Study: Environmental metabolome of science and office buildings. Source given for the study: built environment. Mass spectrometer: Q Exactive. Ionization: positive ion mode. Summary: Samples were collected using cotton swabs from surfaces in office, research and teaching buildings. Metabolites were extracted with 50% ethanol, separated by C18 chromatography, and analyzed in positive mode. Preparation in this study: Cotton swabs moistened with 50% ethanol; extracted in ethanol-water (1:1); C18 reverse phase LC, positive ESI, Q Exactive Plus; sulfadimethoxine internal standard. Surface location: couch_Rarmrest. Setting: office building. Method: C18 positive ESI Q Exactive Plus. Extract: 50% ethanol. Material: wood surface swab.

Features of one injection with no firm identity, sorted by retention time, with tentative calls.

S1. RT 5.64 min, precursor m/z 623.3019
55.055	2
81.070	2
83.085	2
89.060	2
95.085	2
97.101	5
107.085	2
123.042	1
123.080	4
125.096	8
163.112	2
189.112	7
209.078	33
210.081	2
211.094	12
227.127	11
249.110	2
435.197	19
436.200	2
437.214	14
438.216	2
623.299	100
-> Fragments with one fitting formula: 125.096 C8H13O+, 123.080 C8H11O+, 107.085 C8H11+, 97.101 C7H13+, 95.085 C7H11+, 89.060 C4H9O2+, 83.085 C6H11+, 81.070 C6H9+. Formula: undetermined. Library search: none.

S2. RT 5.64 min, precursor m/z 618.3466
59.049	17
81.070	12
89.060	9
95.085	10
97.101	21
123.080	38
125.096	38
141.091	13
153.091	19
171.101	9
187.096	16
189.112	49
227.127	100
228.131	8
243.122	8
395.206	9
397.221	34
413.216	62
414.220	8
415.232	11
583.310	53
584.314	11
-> Tentative composition C30H52NO12+. Another ion of the same compound would help confirm this.
Assigned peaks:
59.049 C3H7O+
81.070 C6H9+
89.060 C4H9O2+
95.085 C7H11+
97.101 C7H13+
123.080 C8H11O+
125.096 C8H13O+
141.091 C8H13O2+
153.091 C9H13O2+
171.101 C9H15O3+
187.096 C9H15O4+
189.112 C9H17O4+
227.127 C12H19O4+
243.122 C12H19O5+
395.206 C21H31O7+
397.221 C21H33O7+
413.216 C21H33O8+
415.232 C21H35O8+
583.310 C30H47O11+ (H2O + NH3 lost)

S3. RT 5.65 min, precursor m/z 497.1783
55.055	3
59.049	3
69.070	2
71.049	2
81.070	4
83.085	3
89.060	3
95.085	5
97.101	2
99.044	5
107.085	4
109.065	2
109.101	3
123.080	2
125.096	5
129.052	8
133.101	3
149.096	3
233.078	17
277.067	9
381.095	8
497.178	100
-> Tentative composition C25H30NaO9+. A better scan would help confirm this.
Assigned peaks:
55.055 C4H7+
59.049 C3H7O+
69.070 C5H9+
71.049 C4H7O+
81.070 C6H9+
83.085 C6H11+
89.060 C4H9O2+
95.085 C7H11+
97.101 C7H13+
99.044 C5H7O2+
107.085 C8H11+
109.065 C7H9O+
109.101 C8H13+
123.080 C8H11O+
125.096 C8H13O+
129.052 C4H10NaO3+
133.101 C10H13+
149.096 C10H13O+
233.078 C11H14NaO4+
277.067 C12H14NaO6+
381.095 C19H18NaO7+
497.178 precursor

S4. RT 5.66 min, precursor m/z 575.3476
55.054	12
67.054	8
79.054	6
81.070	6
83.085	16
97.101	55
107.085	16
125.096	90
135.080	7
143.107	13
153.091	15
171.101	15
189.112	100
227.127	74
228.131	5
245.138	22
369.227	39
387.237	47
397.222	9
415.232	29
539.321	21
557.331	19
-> Fragments with one fitting formula: 171.101 C9H15O3+, 143.107 C8H15O2+, 135.080 C9H11O+, 125.096 C8H13O+, 107.085 C8H11+, 97.101 C7H13+, 83.085 C6H11+, 81.070 C6H9+, 79.054 C6H7+, 67.054 C5H7+, 55.054 C4H7+. Formula: undetermined. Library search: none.

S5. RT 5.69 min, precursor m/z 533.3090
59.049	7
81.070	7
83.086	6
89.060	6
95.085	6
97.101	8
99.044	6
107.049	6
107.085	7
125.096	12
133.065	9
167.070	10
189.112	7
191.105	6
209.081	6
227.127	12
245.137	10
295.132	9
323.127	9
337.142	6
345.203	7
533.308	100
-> Tentative composition C28H46NaO8+. A better scan would help confirm this.
Assigned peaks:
59.049 C3H7O+
81.070 C6H9+
83.086 C6H11+
95.085 C7H11+
97.101 C7H13+
99.044 C5H7O2+
107.049 C7H7O+
107.085 C8H11+
125.096 C8H13O+
133.065 C9H9O+
167.070 C9H11O3+
189.112 C9H17O4+
191.105 C10H16NaO2+
209.081 C11H13O4+
227.127 C12H19O4+
245.137 C12H21O5+
345.203 C19H30NaO4+
533.308 precursor

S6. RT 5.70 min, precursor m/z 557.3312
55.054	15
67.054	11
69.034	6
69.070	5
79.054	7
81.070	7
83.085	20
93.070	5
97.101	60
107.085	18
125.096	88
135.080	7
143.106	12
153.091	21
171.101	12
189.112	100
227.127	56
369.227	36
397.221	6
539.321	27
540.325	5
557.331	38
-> Tentative composition C29H49O10+. A better scan would help confirm this.
Assigned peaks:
55.054 C4H7+
67.054 C5H7+
69.034 C4H5O+
69.070 C5H9+
79.054 C6H7+
81.070 C6H9+
83.085 C6H11+
93.070 C7H9+
97.101 C7H13+
107.085 C8H11+
125.096 C8H13O+
135.080 C9H11O+
143.106 C8H15O2+
153.091 C9H13O2+
171.101 C9H15O3+
189.112 C9H17O4+
227.127 C12H19O4+
369.227 C20H33O6+
397.221 C21H33O7+
539.321 C29H47O9+ (H2O lost)
557.331 precursor

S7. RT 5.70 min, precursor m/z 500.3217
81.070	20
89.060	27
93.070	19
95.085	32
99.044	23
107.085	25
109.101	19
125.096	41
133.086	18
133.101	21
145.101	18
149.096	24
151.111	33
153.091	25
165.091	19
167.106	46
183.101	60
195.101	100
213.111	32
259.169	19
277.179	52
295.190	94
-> Likely formula C26H42O8 ([M+NH4]+, ion C26H46NO8+). A better scan would help confirm this.
Assigned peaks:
81.070 C6H9+
89.060 C4H9O2+
93.070 C7H9+
95.085 C7H11+
99.044 C5H7O2+
107.085 C8H11+
109.101 C8H13+
125.096 C8H13O+
133.086 C6H13O3+
133.101 C10H13+
145.101 C11H13+
149.096 C10H13O+
151.111 C10H15O+
153.091 C9H13O2+
165.091 C10H13O2+
167.106 C10H15O2+
183.101 C10H15O3+
195.101 C11H15O3+
213.111 C11H17O4+
259.169 C17H23O2+
277.179 C17H25O3+
295.190 C17H27O4+

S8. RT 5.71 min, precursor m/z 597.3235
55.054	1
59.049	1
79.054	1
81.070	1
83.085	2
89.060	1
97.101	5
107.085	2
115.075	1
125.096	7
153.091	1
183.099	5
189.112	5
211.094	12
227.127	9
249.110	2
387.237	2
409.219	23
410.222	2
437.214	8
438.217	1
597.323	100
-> Tentative composition C29H50NaO11+.
Assigned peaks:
55.054 C4H7+
59.049 C3H7O+
79.054 C6H7+
81.070 C6H9+
83.085 C6H11+
89.060 C4H9O2+
97.101 C7H13+
107.085 C8H11+
115.075 C6H11O2+
125.096 C8H13O+
153.091 C9H13O2+
183.099 C8H16NaO3+
189.112 C9H17O4+
211.094 C9H16NaO4+
227.127 C12H19O4+
249.110 C12H18NaO4+
387.237 C20H35O7+
409.219 C20H34NaO7+
437.214 C21H34NaO8+
597.323 precursor

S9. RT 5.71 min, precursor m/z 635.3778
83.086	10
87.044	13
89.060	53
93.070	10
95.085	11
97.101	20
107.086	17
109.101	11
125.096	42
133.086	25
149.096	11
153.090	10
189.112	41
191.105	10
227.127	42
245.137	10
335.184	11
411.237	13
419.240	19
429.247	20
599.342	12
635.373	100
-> Formula candidates: C35H55O10+ (score 0.76, explains 87%). If C35H55O10+: fragment formulas: 429.247 C22H37O8+, 411.237 C22H35O7+, 335.184 C19H27O5+, 245.137 C12H21O5+, 227.127 C12H19O4+, 189.112 C9H17O4+, 153.090 C9H13O2+, 149.096 C10H13O+, 125.096 C8H13O+, 109.101 C8H13+, 107.086 C8H11+, 97.101 C7H13+, 95.085 C7H11+, 93.070 C7H9+, 87.044 C4H7O2+, 83.086 C6H11+. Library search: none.

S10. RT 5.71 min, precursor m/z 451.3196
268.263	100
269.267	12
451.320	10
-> Likely formula C22H46N2O5S ([M+H]+, ion C22H47N2O5S+).
Chance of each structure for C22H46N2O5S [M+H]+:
CCCCCCCCCCCCCC(=O)NCCC[N+](C)(C)CC(O)CS(=O)(=O)[O-]: 49%
none of these: 51%
Assigned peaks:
268.263 C17H34NO+
451.320 precursor

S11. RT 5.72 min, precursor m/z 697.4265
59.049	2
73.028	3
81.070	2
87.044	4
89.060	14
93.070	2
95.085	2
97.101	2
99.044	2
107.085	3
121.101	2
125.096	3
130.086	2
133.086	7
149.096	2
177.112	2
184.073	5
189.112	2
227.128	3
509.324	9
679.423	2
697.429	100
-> Fragments with one fitting formula: 149.096 C10H13O+, 133.086 C6H13O3+, 130.086 C6H12NO2+, 125.096 C8H13O+, 121.101 C9H13+, 107.085 C8H11+, 99.044 C5H7O2+, 97.101 C7H13+, 95.085 C7H11+, 93.070 C7H9+, 89.060 C4H9O2+, 87.044 C4H7O2+, 81.070 C6H9+, 73.028 C3H5O2+, 59.049 C3H7O+. Possible markers: 133.086 (polyethylene glycol unit), 89.060 (polyethylene glycol unit). Formula: undetermined. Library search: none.

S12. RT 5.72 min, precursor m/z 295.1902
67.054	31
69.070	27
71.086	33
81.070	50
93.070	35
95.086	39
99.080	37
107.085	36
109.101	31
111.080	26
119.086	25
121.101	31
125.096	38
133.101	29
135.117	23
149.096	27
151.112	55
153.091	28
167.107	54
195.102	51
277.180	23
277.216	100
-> The ion is C17H27O4+.
Assigned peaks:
67.054 C5H7+
69.070 C5H9+
71.086 C5H11+
81.070 C6H9+
93.070 C7H9+
95.086 C7H11+
99.080 C6H11O+
107.085 C8H11+
109.101 C8H13+
111.080 C7H11O+
119.086 C9H11+
121.101 C9H13+
125.096 C8H13O+
133.101 C10H13+
135.117 C10H15+
149.096 C10H13O+
151.112 C10H15O+
153.091 C9H13O2+
167.107 C10H15O2+
195.102 C11H15O3+
277.180 C17H25O3+ (H2O lost)

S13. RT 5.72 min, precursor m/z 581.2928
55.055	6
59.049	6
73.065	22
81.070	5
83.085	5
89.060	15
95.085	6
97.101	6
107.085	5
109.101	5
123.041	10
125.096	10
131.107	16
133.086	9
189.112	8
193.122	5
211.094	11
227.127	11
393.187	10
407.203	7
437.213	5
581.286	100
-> Fragments with one fitting formula: 133.086 C6H13O3+, 131.107 C7H15O2+, 125.096 C8H13O+, 109.101 C8H13+, 107.085 C8H11+, 97.101 C7H13+, 95.085 C7H11+, 89.060 C4H9O2+, 83.085 C6H11+, 81.070 C6H9+, 73.065 C4H9O+, 59.049 C3H7O+, 55.055 C4H7+. Possible markers: 133.086 (polyethylene glycol unit), 89.060 (polyethylene glycol unit). Formula candidates: C28H46NaO11+ (score 0.32, explains 100%). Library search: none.

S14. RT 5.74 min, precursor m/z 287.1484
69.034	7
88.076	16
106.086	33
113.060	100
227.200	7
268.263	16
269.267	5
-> [M+H]+ of C14H22O6; best candidate, uncertain: C=C(C)C(=O)OCCOCCOCCOC(=O)C(=C)C.
Chance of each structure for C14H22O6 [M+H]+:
C=C(C)C(=O)OCCOCCOCCOC(=O)C(=C)C: 63%
none of these: 37%
Assigned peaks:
69.034 C4H5O+
113.060 C6H9O2+

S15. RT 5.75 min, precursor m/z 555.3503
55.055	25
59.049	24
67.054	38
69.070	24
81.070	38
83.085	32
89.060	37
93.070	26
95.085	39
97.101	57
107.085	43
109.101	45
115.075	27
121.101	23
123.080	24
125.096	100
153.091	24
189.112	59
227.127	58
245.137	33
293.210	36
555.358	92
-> Fragments with one fitting formula: 153.091 C9H13O2+, 125.096 C8H13O+, 123.080 C8H11O+, 121.101 C9H13+, 115.075 C6H11O2+, 109.101 C8H13+, 107.085 C8H11+, 97.101 C7H13+, 95.085 C7H11+, 93.070 C7H9+, 89.060 C4H9O2+, 83.085 C6H11+, 81.070 C6H9+, 69.070 C5H9+, 67.054 C5H7+, 59.049 C3H7O+, 55.055 C4H7+. Possible markers: 89.060 (polyethylene glycol unit). Formula candidates: C30H51O9+ (score 0.25, explains 95%); C28H52NaO9+ (score 0.09, explains 95%). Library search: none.
